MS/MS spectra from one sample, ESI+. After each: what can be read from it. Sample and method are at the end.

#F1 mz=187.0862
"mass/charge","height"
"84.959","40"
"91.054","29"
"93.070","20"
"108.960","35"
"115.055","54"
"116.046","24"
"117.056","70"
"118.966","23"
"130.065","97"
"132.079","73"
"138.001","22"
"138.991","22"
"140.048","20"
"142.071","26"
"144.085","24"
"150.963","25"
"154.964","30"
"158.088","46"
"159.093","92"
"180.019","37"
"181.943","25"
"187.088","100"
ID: Neutral losses: CO to 159.093. By mass alone: 130.065 C9H8N+, 93.070 C7H9+, 91.054 C7H7+. Formula: undetermined. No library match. It comes off at 7.4 min.

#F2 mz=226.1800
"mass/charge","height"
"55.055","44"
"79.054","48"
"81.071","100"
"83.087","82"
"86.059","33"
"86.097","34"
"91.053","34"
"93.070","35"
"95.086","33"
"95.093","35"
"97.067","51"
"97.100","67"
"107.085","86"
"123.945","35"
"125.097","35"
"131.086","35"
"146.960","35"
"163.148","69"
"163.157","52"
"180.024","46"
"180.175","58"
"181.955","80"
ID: Composition C13H24NO2+; not identified further. It comes off at 7.8 min.

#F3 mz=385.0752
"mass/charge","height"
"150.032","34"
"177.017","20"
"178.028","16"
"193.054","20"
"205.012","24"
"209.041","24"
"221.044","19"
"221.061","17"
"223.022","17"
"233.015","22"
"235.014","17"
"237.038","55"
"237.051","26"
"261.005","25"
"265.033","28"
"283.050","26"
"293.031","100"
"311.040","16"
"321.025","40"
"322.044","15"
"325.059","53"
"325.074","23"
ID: Ion formula probably C16H17O11+. It comes off at 6.0 min.

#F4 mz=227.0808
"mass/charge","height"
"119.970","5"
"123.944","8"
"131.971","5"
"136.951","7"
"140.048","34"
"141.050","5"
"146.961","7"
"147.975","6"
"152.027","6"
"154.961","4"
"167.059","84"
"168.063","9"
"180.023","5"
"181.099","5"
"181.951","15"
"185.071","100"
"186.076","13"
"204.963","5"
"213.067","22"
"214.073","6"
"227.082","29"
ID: Ion formula probably C13H11N2O2+. This spectrum alone may not be enough to confirm it. It comes off at 6.8 min.

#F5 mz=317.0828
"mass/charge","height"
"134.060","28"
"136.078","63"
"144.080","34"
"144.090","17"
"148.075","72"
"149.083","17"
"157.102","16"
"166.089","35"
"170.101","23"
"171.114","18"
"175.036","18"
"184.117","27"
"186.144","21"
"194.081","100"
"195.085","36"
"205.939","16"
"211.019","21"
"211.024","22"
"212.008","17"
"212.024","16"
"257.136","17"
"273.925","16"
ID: Formula: undetermined. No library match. It comes off at 7.1 min.

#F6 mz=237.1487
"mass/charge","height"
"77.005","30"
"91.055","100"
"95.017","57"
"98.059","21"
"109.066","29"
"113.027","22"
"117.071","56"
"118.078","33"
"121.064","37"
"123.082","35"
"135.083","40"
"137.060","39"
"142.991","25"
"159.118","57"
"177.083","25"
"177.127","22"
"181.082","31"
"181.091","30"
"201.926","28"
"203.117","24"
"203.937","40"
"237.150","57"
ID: Neutral losses: C2H4O2 to 177.127. By mass alone: 117.071 C9H9+, 91.055 C7H7+. Formula: undetermined. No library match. It comes off at 7.3 min.

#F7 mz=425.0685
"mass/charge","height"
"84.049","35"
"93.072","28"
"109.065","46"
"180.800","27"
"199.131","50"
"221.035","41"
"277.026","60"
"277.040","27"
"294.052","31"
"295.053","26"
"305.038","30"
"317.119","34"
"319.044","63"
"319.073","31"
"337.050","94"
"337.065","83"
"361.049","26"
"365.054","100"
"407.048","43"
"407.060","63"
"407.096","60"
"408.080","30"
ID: Neutral losses: H2O to 407.060. Formula: undetermined. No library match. It comes off at 6.0 min.

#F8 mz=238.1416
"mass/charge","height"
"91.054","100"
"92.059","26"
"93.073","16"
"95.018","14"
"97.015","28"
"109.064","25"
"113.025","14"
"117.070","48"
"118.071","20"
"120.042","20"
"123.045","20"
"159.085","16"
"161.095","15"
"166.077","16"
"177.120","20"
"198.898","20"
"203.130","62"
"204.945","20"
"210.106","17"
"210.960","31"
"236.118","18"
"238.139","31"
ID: Ion formula probably C11H21NNaO3+. Another ion of the same compound would help confirm this. It comes off at 7.6 min.

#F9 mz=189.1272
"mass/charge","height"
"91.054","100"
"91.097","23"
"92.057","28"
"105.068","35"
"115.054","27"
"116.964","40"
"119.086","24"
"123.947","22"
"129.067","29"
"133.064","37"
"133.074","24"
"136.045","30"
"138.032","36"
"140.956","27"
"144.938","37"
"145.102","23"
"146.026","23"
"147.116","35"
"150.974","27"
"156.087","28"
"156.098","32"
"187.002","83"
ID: Ion formula probably C13H17O+. Much of the strong signal is not assigned to this ion. It comes off at 7.7 min.

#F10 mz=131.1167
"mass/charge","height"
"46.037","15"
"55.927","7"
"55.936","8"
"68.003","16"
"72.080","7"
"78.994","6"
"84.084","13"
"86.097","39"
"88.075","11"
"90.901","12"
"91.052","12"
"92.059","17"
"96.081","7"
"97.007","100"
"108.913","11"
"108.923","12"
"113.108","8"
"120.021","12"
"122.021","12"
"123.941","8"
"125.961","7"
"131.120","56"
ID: By mass alone: 113.108 C6H13N2+, 88.075 C4H10NO+. Formula: undetermined. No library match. It comes off at 7.3 min.

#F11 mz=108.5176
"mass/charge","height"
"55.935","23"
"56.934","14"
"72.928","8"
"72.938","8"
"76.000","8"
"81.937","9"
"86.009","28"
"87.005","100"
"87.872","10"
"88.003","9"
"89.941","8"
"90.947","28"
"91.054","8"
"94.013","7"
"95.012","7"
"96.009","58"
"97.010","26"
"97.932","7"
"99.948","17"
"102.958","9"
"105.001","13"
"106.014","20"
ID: Formula: undetermined. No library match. It comes off at 7.7 min.

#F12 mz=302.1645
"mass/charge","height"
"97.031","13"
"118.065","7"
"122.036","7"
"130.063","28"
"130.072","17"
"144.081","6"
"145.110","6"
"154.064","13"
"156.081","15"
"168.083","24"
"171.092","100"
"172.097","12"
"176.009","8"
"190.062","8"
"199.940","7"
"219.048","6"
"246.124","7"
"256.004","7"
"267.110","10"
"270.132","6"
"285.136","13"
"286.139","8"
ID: Ion formula probably C20H20N3+. It comes off at 7.2 min.
Peak assignments: 118.065 C8H8N+ | 144.081 C10H10N+ | 154.064 C11H8N+ | 156.081 C11H10N+ | 171.092 C11H11N2+

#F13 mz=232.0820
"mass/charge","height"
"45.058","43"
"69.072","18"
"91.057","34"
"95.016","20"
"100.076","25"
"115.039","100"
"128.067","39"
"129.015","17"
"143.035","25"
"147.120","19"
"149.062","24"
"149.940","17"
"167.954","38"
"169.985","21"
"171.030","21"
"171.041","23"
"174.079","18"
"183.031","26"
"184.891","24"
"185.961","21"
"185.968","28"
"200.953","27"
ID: By mass alone: 115.039 C5H7O3+, 100.076 C5H10NO+. Formula: undetermined. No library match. It comes off at 7.2 min.

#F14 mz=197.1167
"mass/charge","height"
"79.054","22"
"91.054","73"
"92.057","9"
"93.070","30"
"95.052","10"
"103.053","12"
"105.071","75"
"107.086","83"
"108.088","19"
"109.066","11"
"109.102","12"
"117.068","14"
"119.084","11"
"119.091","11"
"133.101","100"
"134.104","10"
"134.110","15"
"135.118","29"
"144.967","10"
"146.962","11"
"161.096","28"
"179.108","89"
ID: Likely Loliolide, CC1(C)CC(O)CC2(C)OC(=O)C=C12 (C11H16O3, [M+H]+). It comes off at 5.9 min.
Peak assignments: 79.054 C6H7+ | 91.054 C7H7+ | 93.070 C7H9+ | 105.071 C8H9+ (C3H8O3 lost) | 107.086 C8H11+ (C3H6O3 lost) | 109.102 C8H13+ (C3H4O3 lost) | 133.101 C10H13+ (CH2O2 + H2O lost) | 135.118 C10H15+ (CH2O3 lost) | 161.096 C11H13O+ (2 H2O lost)
Possible structures for C11H16O3 [M+H]+ (probability): Loliolide, CC1(C)CC(O)CC2(C)OC(=O)C=C12: 0.85 | none of these: 0.15

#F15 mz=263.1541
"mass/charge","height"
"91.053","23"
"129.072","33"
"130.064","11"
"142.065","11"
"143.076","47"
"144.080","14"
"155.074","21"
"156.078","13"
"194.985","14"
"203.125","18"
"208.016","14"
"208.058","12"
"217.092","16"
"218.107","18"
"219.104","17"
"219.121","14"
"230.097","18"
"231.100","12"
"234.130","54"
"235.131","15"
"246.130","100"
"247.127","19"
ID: Ion formula probably C18H19N2+. It comes off at 6.9 min.

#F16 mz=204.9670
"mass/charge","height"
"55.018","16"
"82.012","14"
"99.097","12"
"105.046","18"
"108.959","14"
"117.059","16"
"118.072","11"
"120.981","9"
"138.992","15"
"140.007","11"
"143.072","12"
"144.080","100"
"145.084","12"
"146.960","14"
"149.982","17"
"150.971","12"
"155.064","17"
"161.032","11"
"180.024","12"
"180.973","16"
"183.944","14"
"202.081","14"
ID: Formula: undetermined. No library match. It comes off at 6.9 min.

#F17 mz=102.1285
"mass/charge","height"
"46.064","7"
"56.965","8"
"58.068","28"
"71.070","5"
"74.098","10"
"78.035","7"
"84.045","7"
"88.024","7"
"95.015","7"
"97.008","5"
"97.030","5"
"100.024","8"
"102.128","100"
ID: Neutral losses: C2H4 to 74.098. Formula: undetermined. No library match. It comes off at 6.1 min.

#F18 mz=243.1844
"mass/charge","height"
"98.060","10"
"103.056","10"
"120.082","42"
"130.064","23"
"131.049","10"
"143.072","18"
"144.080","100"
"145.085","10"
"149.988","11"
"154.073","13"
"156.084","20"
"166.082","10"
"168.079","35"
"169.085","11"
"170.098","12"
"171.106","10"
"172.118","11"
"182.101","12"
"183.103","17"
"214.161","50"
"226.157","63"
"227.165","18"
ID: Ion formula probably C16H23N2+. A better scan would help confirm this. It comes off at 7.1 min.

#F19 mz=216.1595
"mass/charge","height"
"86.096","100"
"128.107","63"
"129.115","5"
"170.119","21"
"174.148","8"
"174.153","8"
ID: Tentatively Ethyl 3-(N-butylacetamido)propionate, CCCCN(CCC(=O)OCC)C(C)=O (C11H21NO3, [M+H]+). Class: Carboxylic acids and derivatives. A better scan would help confirm this. It comes off at 7.6 min.
Peak assignments: 86.096 C5H12N+ | 128.107 C7H14NO+ (C4H8O2 lost)
Possible structures for C11H21NO3 [M+H]+ (probability): Ethyl 3-(N-butylacetamido)propionate, CCCCN(CCC(=O)OCC)C(C)=O: 0.56 | none of these: 0.44

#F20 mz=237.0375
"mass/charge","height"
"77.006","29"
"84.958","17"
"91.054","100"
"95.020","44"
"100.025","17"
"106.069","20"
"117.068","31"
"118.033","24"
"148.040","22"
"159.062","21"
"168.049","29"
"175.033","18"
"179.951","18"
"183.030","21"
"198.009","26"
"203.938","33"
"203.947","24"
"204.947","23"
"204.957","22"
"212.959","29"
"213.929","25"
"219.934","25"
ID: By mass alone: 91.054 C7H7+. Formula: undetermined. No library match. It comes off at 7.0 min.

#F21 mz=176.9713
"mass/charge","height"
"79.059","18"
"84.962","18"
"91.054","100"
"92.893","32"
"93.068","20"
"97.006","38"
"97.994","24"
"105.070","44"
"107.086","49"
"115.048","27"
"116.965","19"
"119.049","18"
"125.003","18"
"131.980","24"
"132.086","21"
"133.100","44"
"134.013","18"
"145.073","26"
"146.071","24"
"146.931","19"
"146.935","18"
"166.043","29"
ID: Neutral losses: HPO3 to 97.006. Formula: undetermined. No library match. It comes off at 6.3 min.

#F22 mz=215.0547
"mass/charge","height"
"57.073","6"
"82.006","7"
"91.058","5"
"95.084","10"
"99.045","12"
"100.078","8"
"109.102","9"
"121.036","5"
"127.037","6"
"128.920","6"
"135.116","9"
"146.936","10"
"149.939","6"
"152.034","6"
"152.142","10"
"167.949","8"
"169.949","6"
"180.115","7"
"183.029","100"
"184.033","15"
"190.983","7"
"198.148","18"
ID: Neutral losses: CH4O to 183.029. By mass alone: 99.045 C5H7O2+. Formula: undetermined. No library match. It comes off at 7.0 min.

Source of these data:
Species: Dictyotales
Mass spectrometer: UHPLC-ESI-MS qTof
Preparation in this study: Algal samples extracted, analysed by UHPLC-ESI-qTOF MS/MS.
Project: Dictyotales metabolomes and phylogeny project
Tags: Dictyotales, Biogeography, Chemotaxonomy, Phylogeny
